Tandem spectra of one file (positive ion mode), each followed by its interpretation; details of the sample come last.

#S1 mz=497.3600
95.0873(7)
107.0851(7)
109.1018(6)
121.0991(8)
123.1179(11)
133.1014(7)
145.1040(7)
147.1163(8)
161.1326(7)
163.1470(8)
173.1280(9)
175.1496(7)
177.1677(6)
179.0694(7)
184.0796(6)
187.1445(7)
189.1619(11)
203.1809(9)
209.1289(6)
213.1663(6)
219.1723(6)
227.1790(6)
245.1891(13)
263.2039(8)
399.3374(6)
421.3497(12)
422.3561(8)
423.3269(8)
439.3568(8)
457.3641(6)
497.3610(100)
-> Ion formula probably C30H50NaO4+. (p = 0.75). RT 388 s.
Peaks: 107.0851 C8H11+; 109.1018 C8H13+; 123.1179 C9H15+; 133.1014 C10H13+; 147.1163 C11H15+; 161.1326 C12H17+; 219.1723 C13H24NaO+; 227.1790 C17H23+; 245.1891 C15H26NaO+; 422.3561 C30H46O+•; 423.3269 C29H43O2+; 497.3610 C30H50NaO4+ precursor

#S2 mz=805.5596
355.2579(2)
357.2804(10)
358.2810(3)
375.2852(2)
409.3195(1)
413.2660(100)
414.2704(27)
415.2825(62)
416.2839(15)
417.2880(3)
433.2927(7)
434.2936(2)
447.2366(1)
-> [M+Na]+ of C48H78O8; a weak lead is CC(CCC(=O)O)C1CCC2C3C(O)CC4CC(OC(=O)CCC(C)C5CCC6C7C(O)CC8CC(O)CCC8(C)C7CC(O)C56C)CCC4(C)C3CCC12C or something close to it. Another ion of the same compound would help confirm this. (p = 0.51). RT 365 s.
Peaks: 357.2804 C24H37O2+; 413.2660 C24H38NaO4+; 415.2825 C24H40NaO4+; 433.2927 C24H42NaO5+

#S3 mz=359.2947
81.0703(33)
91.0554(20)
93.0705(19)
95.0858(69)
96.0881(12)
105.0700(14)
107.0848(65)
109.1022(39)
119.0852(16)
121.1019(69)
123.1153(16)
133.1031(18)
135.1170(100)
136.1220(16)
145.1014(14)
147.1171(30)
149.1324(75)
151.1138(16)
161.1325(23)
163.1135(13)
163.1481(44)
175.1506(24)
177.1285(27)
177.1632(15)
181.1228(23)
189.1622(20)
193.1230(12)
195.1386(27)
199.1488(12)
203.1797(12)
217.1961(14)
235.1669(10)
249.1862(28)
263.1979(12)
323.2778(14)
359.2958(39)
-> Tentatively Lithocholic acid, CC(CCC(=O)O)C1CCC2C3CCC4CC(O)CCC4(C)C3CCC12C (C24H40O3, [M+H-H2O]+). (p = 0.59). RT 416 s.
Structure candidates for C24H40O3 [M+H-H2O]+, most likely first: Lithocholic acid, CC(CCC(=O)O)C1CCC2C3CCC4CC(O)CCC4(C)C3CCC12C (0.59); CC(CCC(=O)O)C1CCC2C3CCC4CCCC(O)C4(C)C3CCC12C (0.04); 7alpha-Hydroxy-5beta-cholan-24-oic Acid, CC(CCC(=O)O)C1CCC2C3C(O)CC4CCCCC4(C)C3CCC12C (0.03); not listed (0.34)
Peaks: 81.0703 C6H9+; 91.0554 C7H7+; 93.0705 C7H9+; 95.0858 C7H11+; 105.0700 C8H9+; 107.0848 C8H11+; 109.1022 C8H13+; 119.0852 C9H11+; 121.1019 C9H13+; 135.1170 C10H15+; 145.1014 C11H13+; 147.1171 C11H15+; 149.1324 C11H17+; 161.1325 C12H17+; 163.1481 C12H19+; 177.1285 C12H17O+; 181.1228 C11H17O2+; 193.1230 C12H17O2+; 195.1386 C12H19O2+; 199.1488 C15H19+; 203.1797 C15H23+; 217.1961 C16H25+; 249.1862 C16H25O2+; 359.2958 C24H39O2+ precursor

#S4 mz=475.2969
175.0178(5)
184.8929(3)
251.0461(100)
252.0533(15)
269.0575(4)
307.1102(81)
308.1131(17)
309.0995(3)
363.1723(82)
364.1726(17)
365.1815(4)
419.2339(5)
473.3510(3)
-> Likely formula C28H43O4P ([M+H]+, ion C28H44O4P+). (p = 0.90). RT 493 s.
Structure candidates for C28H43O4P [M+H]+, most likely first: bis(2,4-ditert-butylphenyl) hydrogen phosphate, CC(C)(C)c1ccc(OP(=O)(O)Oc2ccc(C(C)(C)C)cc2C(C)(C)C)c(C(C)(C)C)c1 (0.30); bis(2,6-ditert-butylphenyl) hydrogen phosphate, CC(C)(C)c1cccc(C(C)(C)C)c1OP(=O)(O)Oc1c(C(C)(C)C)cccc1C(C)(C)C (0.07); CC(C)(C)CC(C)(C)c1ccc(OP(=O)(O)Oc2ccc(C(C)(C)CC(C)(C)C)cc2)cc1 (0.04); bis(3,5-ditert-butylphenyl) hydrogen phosphate, CC(C)(C)c1cc(OP(=O)(O)Oc2cc(C(C)(C)C)cc(C(C)(C)C)c2)cc(C(C)(C)C)c1 (0.03); not listed (0.56)
Peaks: 307.1102 C16H20O4P+; 363.1723 C20H28O4P+; 419.2339 C24H36O4P+

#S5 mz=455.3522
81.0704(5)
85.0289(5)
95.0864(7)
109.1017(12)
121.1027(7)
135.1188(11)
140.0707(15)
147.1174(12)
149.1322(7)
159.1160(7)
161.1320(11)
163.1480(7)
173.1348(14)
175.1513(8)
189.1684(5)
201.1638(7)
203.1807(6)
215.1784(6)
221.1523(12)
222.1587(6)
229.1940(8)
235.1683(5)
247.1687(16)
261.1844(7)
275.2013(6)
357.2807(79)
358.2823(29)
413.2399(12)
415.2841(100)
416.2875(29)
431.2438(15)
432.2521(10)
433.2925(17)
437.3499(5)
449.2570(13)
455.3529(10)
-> By mass alone: 163.1480 C12H19+, 147.1174 C11H15+, 140.0707 C7H10NO2+, 109.1017 C8H13+, 85.0289 C4H5O2+, 81.0704 C6H9+. RT 357 s.

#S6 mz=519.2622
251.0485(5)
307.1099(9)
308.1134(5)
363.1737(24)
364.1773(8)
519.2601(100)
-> Ion formula probably C32H36N2NaO3+. Another ion of the same compound would help confirm this. (p = 0.77). RT 497 s.
Peaks: 307.1099 C21H16NaO+; 308.1134 C16H17N2NaO3+•; 519.2601 C32H36N2NaO3+ precursor

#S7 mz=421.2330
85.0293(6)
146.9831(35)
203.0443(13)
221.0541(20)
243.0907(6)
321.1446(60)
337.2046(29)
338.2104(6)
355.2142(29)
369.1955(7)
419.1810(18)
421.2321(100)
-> Tentatively Tri(butoxyethyl)phosphate, CCCCOCCOP(=O)(OCCOCCCC)OCCOCCCC (C18H39O7P, [M+Na]+). A better scan would help confirm this. (p = 0.69). RT 408 s.
Structure candidates for C18H39O7P [M+Na]+, most likely first: Tri(butoxyethyl)phosphate, CCCCOCCOP(=O)(OCCOCCCC)OCCOCCCC (0.69); tris[2-(2-methylpropoxy)ethyl] phosphate, CC(C)COCCOP(=O)(OCCOCC(C)C)OCCOCC(C)C (0.08); not listed (0.23)
Peaks: 85.0293 C4H5O2+; 146.9831 C2H5NaO4P+; 203.0443 C6H13NaO4P+; 321.1446 C12H27NaO6P+; 421.2321 C18H39NaO7P+ precursor

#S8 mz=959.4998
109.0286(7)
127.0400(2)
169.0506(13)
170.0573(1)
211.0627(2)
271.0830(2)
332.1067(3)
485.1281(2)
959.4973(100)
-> Likely formula C49H76O17 ([M+Na]+, ion C49H76NaO17+). Another ion of the same compound would help confirm this. (p = 0.83). RT 397 s.
Peaks: 109.0286 C6H5O2+; 127.0400 C6H7O3+; 169.0506 C8H9O4+; 170.0573 C8H10O4+•; 959.4973 C49H76NaO17+ precursor

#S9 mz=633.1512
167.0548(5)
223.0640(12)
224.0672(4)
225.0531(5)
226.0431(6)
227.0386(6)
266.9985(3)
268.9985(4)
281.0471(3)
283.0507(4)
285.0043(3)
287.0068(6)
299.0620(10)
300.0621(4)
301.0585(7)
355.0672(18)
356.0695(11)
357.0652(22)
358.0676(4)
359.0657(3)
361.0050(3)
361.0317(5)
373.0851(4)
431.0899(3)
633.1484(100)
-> Reads as siloxane background ion. A better scan would help confirm this. (p = 0.93). RT 541 s.

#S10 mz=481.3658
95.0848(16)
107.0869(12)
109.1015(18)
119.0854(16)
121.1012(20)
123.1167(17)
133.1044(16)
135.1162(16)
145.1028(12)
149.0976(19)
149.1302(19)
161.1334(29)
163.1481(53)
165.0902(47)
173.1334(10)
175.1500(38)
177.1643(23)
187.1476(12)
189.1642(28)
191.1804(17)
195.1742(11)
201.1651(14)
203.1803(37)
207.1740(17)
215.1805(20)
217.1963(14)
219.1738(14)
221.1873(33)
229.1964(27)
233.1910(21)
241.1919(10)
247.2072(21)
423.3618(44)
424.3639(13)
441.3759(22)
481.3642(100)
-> Likely formula C30H50O3 ([M+Na]+, ion C30H50NaO3+). (p = 0.85). RT 440 s.
Peaks: 95.0848 C7H11+; 109.1015 C8H13+; 119.0854 C9H11+; 121.1012 C9H13+; 123.1167 C9H15+; 135.1162 C10H15+; 161.1334 C12H17+; 163.1481 C12H19+; 173.1334 C13H17+; 177.1643 C13H21+; 187.1476 C14H19+; 189.1642 C14H21+; 191.1804 C14H23+; 195.1742 C13H23O+; 201.1651 C15H21+; 203.1803 C15H23+; 207.1740 C14H23O+; 215.1805 C16H23+; 217.1963 C16H25+; 221.1873 C13H26NaO+; 229.1964 C17H25+; 233.1910 C16H25O+; 247.2072 C17H27O+; 481.3642 C30H50NaO3+ precursor

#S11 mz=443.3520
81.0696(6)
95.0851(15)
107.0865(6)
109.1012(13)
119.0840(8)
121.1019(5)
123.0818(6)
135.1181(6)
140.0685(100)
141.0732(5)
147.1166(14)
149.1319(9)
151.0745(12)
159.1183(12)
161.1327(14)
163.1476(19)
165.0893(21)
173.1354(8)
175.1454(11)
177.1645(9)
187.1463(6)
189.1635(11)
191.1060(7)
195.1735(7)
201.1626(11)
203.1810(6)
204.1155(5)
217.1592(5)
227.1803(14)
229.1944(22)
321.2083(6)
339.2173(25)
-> Composition C29H47O3+; not identified further. A better scan would help confirm this. Much of the strong signal is not assigned to this ion. RT 429 s.

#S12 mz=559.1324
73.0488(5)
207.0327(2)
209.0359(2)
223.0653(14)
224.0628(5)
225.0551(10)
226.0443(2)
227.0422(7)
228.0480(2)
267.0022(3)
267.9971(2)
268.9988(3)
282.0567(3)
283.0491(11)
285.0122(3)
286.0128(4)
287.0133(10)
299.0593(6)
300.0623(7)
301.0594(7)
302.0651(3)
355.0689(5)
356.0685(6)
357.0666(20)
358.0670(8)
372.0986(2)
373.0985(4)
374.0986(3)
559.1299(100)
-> Reads as siloxane background ion. A better scan would help confirm this. (p = 0.93). RT 506 s.

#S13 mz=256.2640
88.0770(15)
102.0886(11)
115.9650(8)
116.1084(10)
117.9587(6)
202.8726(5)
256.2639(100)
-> Composition C16H34NO+; not identified further. RT 468 s.

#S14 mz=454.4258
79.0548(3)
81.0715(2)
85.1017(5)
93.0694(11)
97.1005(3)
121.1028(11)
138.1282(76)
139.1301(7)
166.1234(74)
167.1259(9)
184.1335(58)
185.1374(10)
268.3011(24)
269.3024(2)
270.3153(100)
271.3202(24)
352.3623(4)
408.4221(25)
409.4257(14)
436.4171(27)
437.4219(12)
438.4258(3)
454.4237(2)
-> [M+H]+ of C28H55NO3; a weak lead is 10-(octadecylamino)-10-oxodecanoic acid, CCCCCCCCCCCCCCCCCCNC(=O)CCCCCCCCC(=O)O or something close to it. Class: Fatty Acyls. (p = 0.69). RT 551 s.
Structure candidates for C28H55NO3 [M+H]+, most likely first: 10-(octadecylamino)-10-oxodecanoic acid, CCCCCCCCCCCCCCCCCCNC(=O)CCCCCCCCC(=O)O (0.69); not listed (0.31)
Peaks: 85.1017 C6H13+; 93.0694 C7H9+; 138.1282 C9H16N+; 166.1234 C10H16NO+; 184.1335 C10H18NO2+; 268.3011 C18H38N+; 270.3153 C18H40N+; 408.4221 C27H54NO+; 436.4171 C28H54NO2+; 454.4237 C28H56NO3+ precursor

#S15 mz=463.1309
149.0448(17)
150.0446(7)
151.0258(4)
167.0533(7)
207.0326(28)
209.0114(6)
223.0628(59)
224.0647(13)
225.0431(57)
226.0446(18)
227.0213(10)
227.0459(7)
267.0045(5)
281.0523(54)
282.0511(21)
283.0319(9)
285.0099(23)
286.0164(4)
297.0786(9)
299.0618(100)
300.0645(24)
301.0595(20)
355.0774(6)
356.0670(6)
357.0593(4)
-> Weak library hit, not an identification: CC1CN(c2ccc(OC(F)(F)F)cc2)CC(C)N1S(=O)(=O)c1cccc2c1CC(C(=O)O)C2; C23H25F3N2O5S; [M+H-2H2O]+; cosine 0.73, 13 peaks. By mass alone: 149.0448 C5H9O5+. RT 465 s.

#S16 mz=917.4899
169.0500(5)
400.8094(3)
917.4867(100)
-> Likely formula C47H74O16 ([M+Na]+, ion C47H74NaO16+). Another ion of the same compound would help confirm this. (p = 0.75). RT 373 s.
Peaks: 169.0500 C8H9O4+; 917.4867 C47H74NaO16+ precursor

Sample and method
Sample origin: Acinonyx jubatus
Acquired on: maXis
Sample: material: feces; treatment: Special Beef diet; health: unhealthy (liver necrosis syndrome or other condition)
Title: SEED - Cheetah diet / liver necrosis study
Keywords: cheetah, liver, diet, food, fecal
Accession: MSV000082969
